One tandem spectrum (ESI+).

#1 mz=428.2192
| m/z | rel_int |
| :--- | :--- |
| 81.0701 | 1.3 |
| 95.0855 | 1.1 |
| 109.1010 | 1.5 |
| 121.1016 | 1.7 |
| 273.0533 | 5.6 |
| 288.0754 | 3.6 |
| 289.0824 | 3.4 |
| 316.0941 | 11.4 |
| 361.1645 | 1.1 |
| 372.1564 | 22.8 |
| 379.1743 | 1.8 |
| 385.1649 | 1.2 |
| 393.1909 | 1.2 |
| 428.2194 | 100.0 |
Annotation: Precursor loses C4H8 to 372.1564. Small ions: 121.1016 C9H13+, 109.1010 C8H13+, 81.0701 C6H9+. Ranked ion formulas (unconfirmed): C21H35NO6P+ (83% of fragment height). It comes off at 575 s.

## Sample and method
Source given for the study: Ocean Environmental Samples
Instrument: Q Exactive
Study design: Environmental ocean samples from a plumes and blooms study were profiled by untargeted LC-MS on a Q Exactive. Domoic acid and related standards are included as reference compounds.
Method: Q Exactive LC-MS
Study: 220420 PlumesBlooms EnvMetabOrbi
